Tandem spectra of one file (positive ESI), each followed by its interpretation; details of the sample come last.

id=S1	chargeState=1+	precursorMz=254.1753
• 254.175, 100% precursor
• 237.122, 3%
• 236.126, 3%
• 236.091, 5%
• 194.117, 2% C11H16NO2+ loss of C3H8O
• 136.075, 2% C8H10NO+
• 124.076, 3% C7H10NO+
• 110.061, 3% C6H8NO+
• 83.050, 2% C5H7O+
• 70.066, 3% C4H8N+
ID: Best ion formula, uncertain: C14H24NO3+. Elutes at 2.3 min.

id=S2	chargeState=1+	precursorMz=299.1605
• 299.160, 100% precursor
• 284.137, 9% C13H20N2O5+•
• 281.113, 5%
• 253.118, 12%
• 252.110, 12%
• 239.139, 7% C12H19N2O3+ loss of C2H4O2
• 225.123, 11%
• 224.115, 6%
• 156.102, 7% C8H14NO2+
• 70.066, 4% C4H8N+
ID: Best ion formula, uncertain: C14H23N2O5+. Elutes at 2.3 min.

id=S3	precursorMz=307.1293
• 307.130, 100% precursor
• 289.118, 31%
• 261.123, 6% C14H17N2O3+ loss of CH2O2
• 130.087, 5% C6H12NO2+
• 111.045, 5% C6H7O2+
• 99.044, 5% C5H7O2+
• 85.029, 5% C4H5O2+
• 84.045, 5% C4H6NO+
• 83.050, 4% C5H7O+
• 60.045, 4% C2H6NO+
ID: Best ion formula, uncertain: C15H19N2O5+. Elutes at 2.3 min.

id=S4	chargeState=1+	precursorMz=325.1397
• 325.141, 100% precursor
• 307.130, 20% C15H19N2O5+ loss of H2O
• 307.093, 9%
• 292.140, 7%
• 279.135, 5% C14H19N2O4+ loss of CH2O2
• 194.103, 6% C7H16NO5+
• 176.129, 6%
• 85.029, 8% C4H5O2+
• 74.061, 6% C3H8NO+
• 70.066, 8% C4H8N+
ID: Best ion formula, uncertain: C15H21N2O6+. Elutes at 2.4 min.

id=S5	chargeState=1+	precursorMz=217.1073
• 217.107, 75% precursor
• 173.081, 81% C8H13O4+ loss of C2H4O
• 155.070, 100% C8H11O3+ loss of C2H6O2
• 138.055, 32%
• 129.055, 34% C6H9O3+ loss of C4H8O2
• 126.055, 36%
• 111.044, 55% C6H7O2+
• 101.060, 17% C5H9O2+
• 84.045, 26%
• 83.050, 24% C5H7O+
ID: Best ion formula, uncertain: C10H17O5+. Elutes at 2.4 min.

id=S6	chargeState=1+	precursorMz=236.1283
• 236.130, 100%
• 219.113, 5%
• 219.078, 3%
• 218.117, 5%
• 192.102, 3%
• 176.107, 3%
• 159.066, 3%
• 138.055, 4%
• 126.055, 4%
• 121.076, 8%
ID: The ion is C13H18NO3+. Elutes at 2.4 min.

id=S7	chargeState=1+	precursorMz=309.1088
• 309.108, 100% precursor
• 292.120, 9%
• 291.135, 33%
• 291.098, 34% C14H15N2O5+ loss of H2O
• 273.087, 23% C14H13N2O4+ loss of 2 H2O
• 247.110, 8%
• 126.055, 10% C6H8NO2+
• 99.045, 8% C5H7O2+
• 84.045, 8% C4H6NO+
• 83.050, 9% C5H7O+
ID: Best ion formula, uncertain: C14H17N2O6+. Elutes at 2.4 min.
Ranked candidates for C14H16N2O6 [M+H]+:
COc1c2n(cc(C(=O)O)c1=O)CC1OCCC(C)N1C2=O 0.13
something else 0.87

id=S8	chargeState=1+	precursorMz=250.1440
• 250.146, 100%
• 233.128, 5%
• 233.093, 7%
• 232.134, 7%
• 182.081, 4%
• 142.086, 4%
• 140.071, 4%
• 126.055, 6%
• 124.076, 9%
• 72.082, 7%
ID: Losses from the precursor: H2O to 232.134, C5H8 to 182.081. Low-mass fragments fit 142.086 C7H12NO2+, 140.071 C7H10NO2+, 126.055 C6H8NO2+, 124.076 C7H10NO+, 72.082 C4H10N+. Elutes at 2.4 min.

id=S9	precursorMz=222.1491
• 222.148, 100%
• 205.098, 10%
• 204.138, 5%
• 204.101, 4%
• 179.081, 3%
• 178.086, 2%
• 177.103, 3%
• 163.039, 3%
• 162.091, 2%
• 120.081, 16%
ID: The ion is C13H20NO2+. Elutes at 2.5 min.

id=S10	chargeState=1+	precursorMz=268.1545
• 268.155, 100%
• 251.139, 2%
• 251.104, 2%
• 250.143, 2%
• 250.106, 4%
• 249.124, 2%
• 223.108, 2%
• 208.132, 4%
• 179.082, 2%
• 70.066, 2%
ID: Best ion formula, uncertain: C14H22NO4+. This scan alone may not settle the call. Elutes at 2.5 min.

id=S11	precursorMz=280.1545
• 280.155, 100% precursor
• 263.138, 4%
• 263.102, 5%
• 262.145, 3% C15H20NO3+ loss of H2O
• 262.106, 3%
• 261.123, 2%
• 162.091, 2% C10H12NO+
• 149.023, 3% C8H5O3+
• 120.081, 3% C8H10N+
• 70.066, 2% C4H8N+
ID: Best ion formula, uncertain: C15H22NO4+. Elutes at 2.5 min.

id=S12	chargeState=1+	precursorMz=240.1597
• 240.159, 100% precursor
• 223.108, 4%
• 222.148, 6%
• 170.071, 5%
• 152.071, 4% C8H10NO2+ loss of C5H12O
• 123.081, 16%
• 120.081, 4% C8H10N+
• 117.055, 11% C5H9O3+
• 110.060, 4% C6H8NO+
• 84.082, 9% C5H10N+
ID: Likely formula C13H21NO3 ([M+H]+, ion C13H22NO3+). Elutes at 2.5 min.

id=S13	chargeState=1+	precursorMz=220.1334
• 220.133, 100% precursor
• 203.082, 6%
• 202.122, 5%
• 175.087, 21%
• 170.081, 7%
• 158.060, 7% C10H8NO+ loss of C3H10O
• 128.071, 6% C6H10NO2+ loss of C7H8
• 111.044, 4% C6H7O2+
• 84.045, 4% C4H6NO+
• 83.050, 4% C5H7O+
ID: Likely formula C13H17NO2 ([M+H]+, ion C13H18NO2+). Elutes at 2.5 min.

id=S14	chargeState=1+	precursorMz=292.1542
• 292.156, 100% precursor
• 275.140, 5%
• 275.103, 7%
• 274.145, 4% C16H20NO3+ loss of H2O
• 249.124, 5%
• 231.113, 3%
• 115.040, 3% C5H7O3+
• 102.056, 5% C4H8NO2+
• 99.045, 4% C5H7O2+
• 85.029, 4% C4H5O2+
ID: Best ion formula, uncertain: C16H22NO4+. The call may need more than this one scan. Elutes at 2.5 min.

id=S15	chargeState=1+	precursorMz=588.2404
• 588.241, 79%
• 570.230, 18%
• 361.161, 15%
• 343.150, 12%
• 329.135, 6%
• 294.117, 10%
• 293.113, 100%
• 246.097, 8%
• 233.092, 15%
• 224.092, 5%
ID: Losses from the precursor: H2O to 570.230. Tentative formulas, best first: C25H38N3O13+ 0.37. Elutes at 2.5 min.

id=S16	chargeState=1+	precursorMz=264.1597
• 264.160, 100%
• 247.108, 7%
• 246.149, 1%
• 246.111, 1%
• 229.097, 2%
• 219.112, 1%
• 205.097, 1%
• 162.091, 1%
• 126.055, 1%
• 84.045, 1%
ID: The ion is C15H22NO3+. This scan alone may not settle the call. Elutes at 2.5 min.

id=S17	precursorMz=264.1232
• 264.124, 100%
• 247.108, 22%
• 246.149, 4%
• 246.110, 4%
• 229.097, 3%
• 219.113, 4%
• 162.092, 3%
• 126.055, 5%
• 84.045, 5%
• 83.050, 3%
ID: Likely formula C14H17NO4 ([M+H]+, ion C14H18NO4+). Elutes at 2.6 min.

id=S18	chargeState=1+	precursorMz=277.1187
• 277.119, 100% precursor
• 260.130, 5%
• 259.108, 22%
• 231.113, 23% C13H15N2O2+ loss of CH2O2
• 213.103, 5% C13H13N2O+ loss of CH2O2 + H2O
• 176.092, 20%
• 144.066, 9% C6H10NO3+
• 116.071, 7% C5H10NO2+
• 84.045, 8% C4H6NO+
• 74.061, 10% C3H8NO+
ID: Likely formula C14H16N2O4 ([M+H]+, ion C14H17N2O4+). Elutes at 2.6 min.

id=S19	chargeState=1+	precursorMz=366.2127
• 349.136, 17%
• 349.102, 20%
• 174.113, 100% C8H16NO3+
• 138.055, 21% C7H8NO2+
• 126.055, 19% C6H8NO2+
• 112.076, 19% C6H10NO+
• 100.076, 34% C5H10NO+
• 88.076, 19% C4H10NO+
• 85.029, 17% C4H5O2+
• 74.061, 20% C3H8NO+
ID: [M+H]+ of C16H31NO8; a weak lead is COC1C(C)OC(OC2C(C)OC(O)C(O)C2N(C)C)C(OC)C1O or something close to it. Class: Organooxygen compounds. Elutes at 2.6 min.

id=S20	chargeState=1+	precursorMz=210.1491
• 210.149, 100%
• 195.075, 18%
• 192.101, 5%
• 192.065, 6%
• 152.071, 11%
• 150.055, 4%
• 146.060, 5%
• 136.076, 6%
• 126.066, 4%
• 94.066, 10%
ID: Likely formula C12H19NO2 ([M+H]+, ion C12H20NO2+). Elutes at 2.6 min.

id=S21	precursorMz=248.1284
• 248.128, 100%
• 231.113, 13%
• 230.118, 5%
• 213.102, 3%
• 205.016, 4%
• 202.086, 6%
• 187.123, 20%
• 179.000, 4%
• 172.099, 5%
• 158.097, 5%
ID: Best ion formula, uncertain: C14H18NO3+. Elutes at 2.6 min.

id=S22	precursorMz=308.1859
• 308.186, 100% precursor
• 291.134, 12%
• 291.098, 8%
• 289.118, 7%
• 277.082, 7%
• 276.144, 7%
• 124.112, 8% C8H14N+
• 123.080, 4%
• 110.060, 4% C6H8NO+
• 70.066, 4% C4H8N+
ID: Best ion formula, uncertain: C17H26NO4+. Elutes at 2.6 min.

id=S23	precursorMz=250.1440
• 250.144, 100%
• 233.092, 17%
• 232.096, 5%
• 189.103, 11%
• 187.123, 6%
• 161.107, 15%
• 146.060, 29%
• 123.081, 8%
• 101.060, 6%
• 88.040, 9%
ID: The ion is C14H20NO3+. Elutes at 2.6 min.

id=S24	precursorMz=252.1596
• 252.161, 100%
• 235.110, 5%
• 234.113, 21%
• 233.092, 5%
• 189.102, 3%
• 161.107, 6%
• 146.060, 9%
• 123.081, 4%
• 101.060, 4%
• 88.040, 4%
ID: Best ion formula, uncertain: C14H22NO3+. This scan alone may not settle the call. Elutes at 2.6 min.

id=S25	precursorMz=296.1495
• 296.150, 100% precursor
• 279.134, 13%
• 279.098, 10%
• 278.141, 7%
• 278.099, 8%
• 277.119, 7%
• 236.131, 7%
• 178.086, 7% C10H12NO2+
• 136.062, 8% C4H10NO4+
• 88.040, 9% C3H6NO2+
ID: Best ion formula, uncertain: C15H22NO5+. This scan alone may not settle the call. Elutes at 2.6 min.

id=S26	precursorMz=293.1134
• 293.116, 100% precursor
• 276.121, 9%
• 275.141, 20%
• 275.104, 22% C14H15N2O4+ loss of H2O
• 249.123, 17%
• 247.144, 38%
• 201.066, 13% C11H9N2O2+ loss of C3H8O3
• 113.060, 13% C6H9O2+
• 88.076, 27% C4H10NO+
• 85.029, 9% C4H5O2+
ID: Best ion formula, uncertain: C14H17N2O5+. Elutes at 2.6 min.

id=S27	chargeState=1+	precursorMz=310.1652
• 310.165, 100% precursor
• 293.154, 6%
• 293.114, 12%
• 292.120, 6%
• 291.135, 5%
• 265.119, 4%
• 136.076, 7% C8H10NO+
• 124.112, 6% C8H14N+
• 123.081, 5%
• 70.066, 5% C4H8N+
ID: Best ion formula, uncertain: C16H24NO5+. This scan alone may not settle the call. Elutes at 2.6 min.

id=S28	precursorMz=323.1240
• 323.125, 100% precursor
• 306.101, 7%
• 305.150, 11%
• 305.113, 36% C15H17N2O5+ loss of H2O
• 287.103, 10% C15H15N2O4+ loss of 2 H2O
• 277.119, 10% C14H17N2O4+ loss of CH2O2
• 261.150, 7%
• 259.109, 7% C14H15N2O3+ loss of CH2O2 + H2O
• 243.141, 9%
• 71.050, 11% C4H7O+
ID: Likely formula C15H18N2O6 ([M+H]+, ion C15H19N2O6+). Elutes at 2.7 min.
Ranked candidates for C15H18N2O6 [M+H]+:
Dietziamide B, CC=C1NC(=O)C(C(C2=C(O)C(=CC)NC2=O)C(O)CO)=C1O 0.15
O=C(O)C1=NC(C(=O)O)CC(C=CN2CCCCC2C(=O)O)=C1 (in silico) 0.03
something else 0.82

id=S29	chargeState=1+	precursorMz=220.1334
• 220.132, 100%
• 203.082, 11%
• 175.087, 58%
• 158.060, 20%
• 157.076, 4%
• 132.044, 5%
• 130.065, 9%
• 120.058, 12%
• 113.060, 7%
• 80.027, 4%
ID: Low-mass fragments fit 130.065 C9H8N+, 113.060 C6H9O2+. Elutes at 2.7 min.

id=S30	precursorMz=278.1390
• 278.140, 100% precursor
• 261.124, 11%
• 260.130, 5% C15H18NO3+ loss of H2O
• 259.108, 10%
• 231.113, 11%
• 163.087, 11%
• 136.076, 18% C8H10NO+
• 126.092, 4% C7H12NO+
• 116.071, 18% C5H10NO2+
• 70.066, 6% C4H8N+
ID: Best ion formula, uncertain: C15H20NO4+. Elutes at 2.7 min.

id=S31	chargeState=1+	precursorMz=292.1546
• 292.155, 100% precursor
• 275.139, 5%
• 275.103, 9%
• 274.145, 8% C16H20NO3+ loss of H2O
• 249.123, 4%
• 247.144, 6%
• 231.114, 3%
• 113.060, 3% C6H9O2+
• 88.076, 5% C4H10NO+
• 85.029, 3% C4H5O2+
ID: Best ion formula, uncertain: C16H22NO4+. This scan alone may not settle the call. Elutes at 2.7 min.

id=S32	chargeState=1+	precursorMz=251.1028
• 251.103, 100% precursor
• 234.113, 21%
• 233.128, 6%
• 233.092, 17% C12H13N2O3+ loss of H2O
• 207.113, 5% C11H15N2O2+ loss of CO2
• 189.102, 9% C11H13N2O+ loss of CH2O3
• 161.107, 11% C10H13N2+ loss of C2H2O4
• 146.060, 25% C9H8NO+
• 123.081, 5%
• 88.040, 10% C3H6NO2+
ID: Likely formula C12H14N2O4 ([M+H]+, ion C12H15N2O4+). Elutes at 2.7 min.

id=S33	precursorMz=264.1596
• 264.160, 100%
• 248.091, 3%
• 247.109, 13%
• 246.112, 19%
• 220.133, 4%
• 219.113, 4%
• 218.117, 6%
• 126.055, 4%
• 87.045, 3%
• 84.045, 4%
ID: Best ion formula, uncertain: C15H22NO3+. Elutes at 2.7 min.

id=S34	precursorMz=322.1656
• 322.166, 100% precursor
• 305.150, 7%
• 305.113, 22%
• 304.125, 6%
• 287.102, 6%
• 277.118, 9%
• 261.124, 10%
• 259.109, 5%
• 99.045, 5% C5H7O2+
• 71.050, 8% C4H7O+
ID: Best ion formula, uncertain: C17H24NO5+. The call may need more than this one scan. Elutes at 2.7 min.

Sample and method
Listed for the study as a whole: Synechococcus, environmental samples
Mass spectrometer: Q Exactive
Method: Neg mode, MS1
Material: marine DOM
Data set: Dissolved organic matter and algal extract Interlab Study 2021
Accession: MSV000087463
